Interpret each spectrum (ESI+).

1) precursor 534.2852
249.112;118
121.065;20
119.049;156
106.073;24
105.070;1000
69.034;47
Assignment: Tentative formulas, best first: C32H40NO6+ (77% of fragment height). Assuming C32H40NO6+: main product ions: 249.112 C14H17O4+, 119.049 C8H7O+, 105.070 C8H9+, 69.034 C4H5O+. Retention time: 7.5 min.

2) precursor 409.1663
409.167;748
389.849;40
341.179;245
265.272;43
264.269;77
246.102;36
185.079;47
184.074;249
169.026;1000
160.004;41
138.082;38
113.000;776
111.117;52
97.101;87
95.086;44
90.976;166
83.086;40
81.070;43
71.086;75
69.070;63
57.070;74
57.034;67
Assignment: Tentative formulas, best first: C19H30NaO6S+ (78% of fragment height). Low-mass fragments fit 111.117 C8H15+, 97.101 C7H13+, 71.086 C5H11+, 69.070 C5H9+, 57.070 C4H9+, 57.034 C3H5O+. Retention time: 7.5 min.

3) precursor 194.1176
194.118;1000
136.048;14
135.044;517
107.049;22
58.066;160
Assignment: Tentatively (4-carboxyphenyl)methyl-trimethylazanium, C[N+](C)(C)Cc1ccc(C(=O)O)cc1 (C11H16NO2, [M]+). Retention time: 7.5 min.
Ranked candidates for C11H16NO2 [M]+: (4-carboxyphenyl)methyl-trimethylazanium, C[N+](C)(C)Cc1ccc(C(=O)O)cc1: 58%; (3-carboxyphenyl)methyl-trimethylazanium, C[N+](C)(C)Cc1cccc(C(=O)O)c1: 6%; none of these: 36%
Peaks: 58.066 C3H8N+; 107.049 C7H7O+; 135.044 C8H7O2+; 194.118 C11H16NO2+ precursor
